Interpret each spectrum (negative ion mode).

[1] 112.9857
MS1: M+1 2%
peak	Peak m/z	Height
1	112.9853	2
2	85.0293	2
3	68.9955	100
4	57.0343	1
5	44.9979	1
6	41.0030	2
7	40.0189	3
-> Tentatively Trifluoroacetic acid, O=C(O)C(F)(F)F (C2HF3O2, [M-H]-). Likely class: Carboxylic acids and derivatives. Retention 3.4 min. Collision energy 35.
Assigned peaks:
68.9955 = CF3- loss of CO2
112.9853 = precursor
Chance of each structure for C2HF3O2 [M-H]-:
Trifluoroacetic acid, O=C(O)C(F)(F)F 0.65
something else 0.35

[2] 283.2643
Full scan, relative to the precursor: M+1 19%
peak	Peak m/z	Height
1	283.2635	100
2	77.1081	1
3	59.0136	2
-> The ion is C18H35O2-. This scan alone may not settle the call. Retention 3.4 min. Collision energy 35.
Assigned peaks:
59.0136 = C2H3O2-
283.2635 = precursor
Chance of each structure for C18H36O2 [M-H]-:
Palmityl acetate, CCCCCCCCCCCCCCCCOC(C)=O 0.18
something else 0.82

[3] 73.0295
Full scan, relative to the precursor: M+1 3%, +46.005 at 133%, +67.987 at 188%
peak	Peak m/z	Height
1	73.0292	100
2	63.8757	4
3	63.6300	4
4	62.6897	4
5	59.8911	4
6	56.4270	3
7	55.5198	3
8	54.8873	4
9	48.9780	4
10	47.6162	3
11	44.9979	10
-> The ion is C3H5O2-. Retention 3.5 min. Collision energy 35.

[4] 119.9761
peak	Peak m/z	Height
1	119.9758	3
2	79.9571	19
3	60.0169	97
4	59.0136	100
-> Best ion formula, uncertain: C2H2NO3S-. Some main peaks are unassigned, so the spectrum may be mixed. Retention 3.5 min. Collision energy 35.

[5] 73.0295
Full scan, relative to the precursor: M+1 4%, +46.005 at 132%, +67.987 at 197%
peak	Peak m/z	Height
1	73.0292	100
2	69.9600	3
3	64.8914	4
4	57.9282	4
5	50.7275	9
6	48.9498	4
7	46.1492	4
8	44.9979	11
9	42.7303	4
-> The ion is C3H5O2-. Retention 3.6 min. Collision energy 35.

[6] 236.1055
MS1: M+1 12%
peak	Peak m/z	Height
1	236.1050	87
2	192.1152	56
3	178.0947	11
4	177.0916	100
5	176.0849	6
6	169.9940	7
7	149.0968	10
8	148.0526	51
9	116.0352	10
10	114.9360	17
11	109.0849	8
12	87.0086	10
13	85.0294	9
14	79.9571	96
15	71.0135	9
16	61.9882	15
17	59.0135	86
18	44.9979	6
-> Losses from the precursor: CO2 to 192.1152. By mass alone: 116.0352 C4H6NO3-, 87.0086 C3H3O3-, 85.0294 C4H5O2-, 71.0135 C3H3O2-, 59.0135 C2H3O2-. Formula: undetermined. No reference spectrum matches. Retention 3.6 min. Collision energy 35.

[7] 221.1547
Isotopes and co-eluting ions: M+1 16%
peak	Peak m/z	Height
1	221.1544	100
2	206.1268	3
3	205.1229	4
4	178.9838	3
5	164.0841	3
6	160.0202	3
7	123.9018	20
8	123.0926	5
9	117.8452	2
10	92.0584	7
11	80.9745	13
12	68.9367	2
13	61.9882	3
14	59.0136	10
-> The ion is C14H21O2-. Retention 3.6 min. Collision energy 35.

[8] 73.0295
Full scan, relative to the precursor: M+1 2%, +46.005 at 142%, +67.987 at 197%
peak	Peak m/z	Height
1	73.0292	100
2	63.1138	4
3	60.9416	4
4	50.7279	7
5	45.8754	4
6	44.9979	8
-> The ion is C3H5O2-. This scan alone may not settle the call. Retention 3.7 min. Collision energy 35.

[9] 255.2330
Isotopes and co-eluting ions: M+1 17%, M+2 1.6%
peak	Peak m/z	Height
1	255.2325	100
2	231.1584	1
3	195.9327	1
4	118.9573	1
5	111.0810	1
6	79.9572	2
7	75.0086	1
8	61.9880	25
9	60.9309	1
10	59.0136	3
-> The ion is C16H31O2-. Retention 3.7 min. Collision energy 35.

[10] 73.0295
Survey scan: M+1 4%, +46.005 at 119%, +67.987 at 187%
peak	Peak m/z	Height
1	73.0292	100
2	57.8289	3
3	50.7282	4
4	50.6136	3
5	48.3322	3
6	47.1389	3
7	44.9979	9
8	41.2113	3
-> The ion is C3H5O2-. This scan alone may not settle the call. Retention 3.7 min. Collision energy 35.

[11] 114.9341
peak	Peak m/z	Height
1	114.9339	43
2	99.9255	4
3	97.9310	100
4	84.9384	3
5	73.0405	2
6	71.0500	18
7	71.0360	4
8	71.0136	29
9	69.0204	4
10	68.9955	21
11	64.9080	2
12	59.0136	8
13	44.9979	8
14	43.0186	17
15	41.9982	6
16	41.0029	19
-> Formula: undetermined. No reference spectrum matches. The spectrum may be mixed. Retention 3.7 min. Collision energy 35.

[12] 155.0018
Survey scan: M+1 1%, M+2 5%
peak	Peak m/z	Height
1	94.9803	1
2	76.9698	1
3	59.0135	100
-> Best ion formula, uncertain: C3H7O5S-. This spectrum alone may not be enough to confirm it. Retention 3.8 min. Collision energy 35.
Assigned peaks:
59.0135 = C2H3O2- loss of CH4O3S
Chance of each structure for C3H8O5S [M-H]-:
LLQ, O=S(=O)(O)CC(O)CO 0.45
2,2-dihydroxypropane-1-sulfonic acid, CC(O)(O)CS(=O)(=O)O 0.03
something else 0.52

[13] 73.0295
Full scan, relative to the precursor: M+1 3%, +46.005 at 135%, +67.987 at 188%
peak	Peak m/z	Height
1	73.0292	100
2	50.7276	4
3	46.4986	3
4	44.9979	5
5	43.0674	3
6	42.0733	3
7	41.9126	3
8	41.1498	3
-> The ion is C3H5O2-. Retention 3.8 min. Collision energy 35.

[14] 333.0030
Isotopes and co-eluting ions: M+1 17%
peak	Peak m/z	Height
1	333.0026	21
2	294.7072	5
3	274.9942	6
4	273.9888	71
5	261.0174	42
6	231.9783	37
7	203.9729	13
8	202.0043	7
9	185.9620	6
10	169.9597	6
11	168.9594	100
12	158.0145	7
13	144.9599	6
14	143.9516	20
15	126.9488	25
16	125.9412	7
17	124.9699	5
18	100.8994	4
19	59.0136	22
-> Reads as metal adduct ion. Retention 3.8 min. Collision energy 35.

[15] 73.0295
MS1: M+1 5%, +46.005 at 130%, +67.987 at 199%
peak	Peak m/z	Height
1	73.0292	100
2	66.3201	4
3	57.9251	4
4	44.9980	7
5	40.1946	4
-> The ion is C3H5O2-. This scan alone may not settle the call. Retention 3.9 min. Collision energy 35.

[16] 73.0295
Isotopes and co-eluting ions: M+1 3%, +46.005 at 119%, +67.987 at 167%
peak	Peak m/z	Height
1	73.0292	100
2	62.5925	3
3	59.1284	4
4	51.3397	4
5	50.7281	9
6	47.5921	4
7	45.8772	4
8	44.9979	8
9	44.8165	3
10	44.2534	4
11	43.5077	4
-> The ion is C3H5O2-. This scan alone may not settle the call. Retention 4.0 min. Collision energy 35.

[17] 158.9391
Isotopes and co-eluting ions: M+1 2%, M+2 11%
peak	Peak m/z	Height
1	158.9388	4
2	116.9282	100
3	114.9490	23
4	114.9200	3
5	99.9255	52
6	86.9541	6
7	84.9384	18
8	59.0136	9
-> Reads as inorganic or metal-containing ion. Retention 4.0 min. Collision energy 35.

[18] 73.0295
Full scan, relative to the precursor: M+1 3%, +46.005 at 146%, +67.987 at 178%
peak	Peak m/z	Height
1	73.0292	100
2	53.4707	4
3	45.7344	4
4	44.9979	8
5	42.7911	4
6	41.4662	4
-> The ion is C3H5O2-. This scan alone may not settle the call. Retention 4.1 min. Collision energy 35.

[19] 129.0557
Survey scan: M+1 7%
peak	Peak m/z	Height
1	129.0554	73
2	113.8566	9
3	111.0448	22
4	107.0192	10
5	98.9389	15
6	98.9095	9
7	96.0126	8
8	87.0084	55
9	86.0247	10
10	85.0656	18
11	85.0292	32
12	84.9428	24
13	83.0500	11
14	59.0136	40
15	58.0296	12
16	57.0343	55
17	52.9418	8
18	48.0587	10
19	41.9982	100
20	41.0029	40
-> The ion is C6H9O3-. Retention 4.1 min. Collision energy 35.
Assigned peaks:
41.0029 = C2HO- loss of C4H8O2
57.0343 = C3H5O- loss of C3H4O2
59.0136 = C2H3O2- loss of C4H6O
83.0500 = C5H7O- loss of CH2O2
85.0292 = C4H5O2- loss of C2H4O
85.0656 = C5H9O- loss of CO2
87.0084 = C3H3O3- loss of C3H6
111.0448 = C6H7O2- loss of H2O
129.0554 = precursor

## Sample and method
Species: Homo sapiens
Mass spectrometer: Thermo Orbitrap Fusion Lumos Tribrid
Preparation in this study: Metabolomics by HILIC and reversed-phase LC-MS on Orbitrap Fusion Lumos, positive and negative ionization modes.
Material: CAR-T cells
Health: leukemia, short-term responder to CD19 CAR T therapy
Method: HILIC negative mode
Treatment: untreated control
Title: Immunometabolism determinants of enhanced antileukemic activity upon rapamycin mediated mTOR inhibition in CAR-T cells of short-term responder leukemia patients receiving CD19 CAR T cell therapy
